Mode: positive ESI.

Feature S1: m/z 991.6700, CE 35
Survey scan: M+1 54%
>30%: [478.4885	496.4007 [C29H54NO5+]]
<10%: [510.4266 [C27H61NO5P+]	599.4888	932.7366]
-> A weak lead: LPC 16:0, C24H50NO7P, [2M+H]+. This ion alone may not settle the call. Confidence 0.65. Retention time: 5366 s.

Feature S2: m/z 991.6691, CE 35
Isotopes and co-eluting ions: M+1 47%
>30%: [478.4137	496.3886]
10-30%: [497.4938]
<10%: [479.5159	510.4159 [C30H56NO5+]	599.3978	600.2772]
-> A weak lead: LPC 16:0, C24H50NO7P, [2M+H]+. This ion alone may not settle the call. Confidence 0.65. Retention time: 5369 s.

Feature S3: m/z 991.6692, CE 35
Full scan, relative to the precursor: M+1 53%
>30%: [478.4737	496.3827]
<10%: [510.5186	599.3920 [C29H60O10P+]	932.6025]
-> A weak lead: LPC 16:0, C24H50NO7P, [2M+H]+. This ion alone may not settle the call. Confidence 0.65. Retention time: 5368 s.

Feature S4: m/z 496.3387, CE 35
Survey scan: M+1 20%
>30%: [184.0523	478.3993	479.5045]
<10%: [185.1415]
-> Ion formula probably C24H51NO7P+. This scan alone may not settle the call. Much of the strong signal is not assigned to this ion. Retention time: 5369 s.

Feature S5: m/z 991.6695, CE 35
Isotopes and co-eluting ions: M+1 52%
>30%: [478.4624 [C31H60NO2+]	496.4851]
<10%: [510.5008	599.4276 [C30H64O9P+]]
-> A weak lead: LPC 16:0, C24H50NO7P, [2M+H]+. This ion alone may not settle the call. Confidence 0.65. Retention time: 5372 s.

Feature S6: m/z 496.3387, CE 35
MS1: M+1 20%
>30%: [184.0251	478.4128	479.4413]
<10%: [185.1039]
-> Ion formula probably C24H51NO7P+. This scan alone may not settle the call. Much of the strong signal is not assigned to this ion. Retention time: 5371 s.

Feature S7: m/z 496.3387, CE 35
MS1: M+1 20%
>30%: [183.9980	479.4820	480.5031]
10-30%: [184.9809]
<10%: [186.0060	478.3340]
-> Ion formula probably C24H51NO7P+. This scan alone may not settle the call. Much of the strong signal is not assigned to this ion. Retention time: 5370 s.

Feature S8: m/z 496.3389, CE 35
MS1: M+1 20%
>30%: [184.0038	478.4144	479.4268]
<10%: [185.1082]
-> Ion formula probably C24H51NO7P+. This scan alone may not settle the call. Much of the strong signal is not assigned to this ion. Retention time: 5367 s.

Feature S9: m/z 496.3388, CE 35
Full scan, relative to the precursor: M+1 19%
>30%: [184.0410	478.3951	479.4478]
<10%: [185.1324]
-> Ion formula probably C24H51NO7P+. This scan alone may not settle the call. Much of the strong signal is not assigned to this ion. Retention time: 5372 s.

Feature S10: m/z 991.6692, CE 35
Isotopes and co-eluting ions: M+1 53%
>30%: [478.4257 [C30H56NO3+]	496.3814]
10-30%: [497.3910	510.3540]
<10%: [479.4249	599.3213	932.6969]
-> A weak lead: LPC 16:0, C24H50NO7P, [2M+H]+. This ion alone may not settle the call. Confidence 0.65. Retention time: 5368 s.

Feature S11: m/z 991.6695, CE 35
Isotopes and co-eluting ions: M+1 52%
>30%: [478.3790	496.4140]
10-30%: [497.4429]
<10%: [479.3662	510.3972	599.3606 [C27H57N2O8P2+]]
-> A weak lead: LPC 16:0, C24H50NO7P, [2M+H]+. This ion alone may not settle the call. Confidence 0.60. Retention time: 5372 s.

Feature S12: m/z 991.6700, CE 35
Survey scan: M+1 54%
>30%: [478.4045 [C33H52NO+]	496.3815]
10-30%: [497.4882]
<10%: [479.4404	510.4290	599.3547 [C28H56O11P+]]
-> A weak lead: LPC 16:0, C24H50NO7P, [2M+H]+. This ion alone may not settle the call. Confidence 0.65. Retention time: 5366 s.

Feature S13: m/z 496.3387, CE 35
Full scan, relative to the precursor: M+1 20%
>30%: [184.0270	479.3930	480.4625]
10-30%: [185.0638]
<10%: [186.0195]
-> Ion formula probably C24H51NO7P+. This scan alone may not settle the call. Much of the strong signal is not assigned to this ion. Retention time: 5371 s.

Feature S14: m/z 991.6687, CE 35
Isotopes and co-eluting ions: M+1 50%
>30%: [478.4005 [C26H57NO4P+]	496.4646]
<10%: [510.3826 [C26H58NO4P2+]	599.4549 [C31H69O6P2+]	932.6514]
-> A weak lead: LPC 16:0, C24H50NO7P, [2M+H]+. This ion alone may not settle the call. Confidence 0.65. Retention time: 5371 s.

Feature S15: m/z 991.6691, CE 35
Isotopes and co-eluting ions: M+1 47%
>30%: [478.4097 [C26H56NO6+]	496.3695]
<10%: [510.3898 [C26H57NO6P+]	599.3026]
-> A weak lead: LPC 16:0, C24H50NO7P, [2M+H]+. This ion alone may not settle the call. Confidence 0.65. Retention time: 5369 s.

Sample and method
Listed for the study as a whole: Petroselinum crispum, blank sample
MS platform: LTQ-FT (Thermo Fisher Scientific)
Sample: organism: Petroselinum crispum; cultivar: Paramount; tissue: shoot; treatment: cultivation shelf grown, 34S labeled
Study: LC-MS analysis of parsley
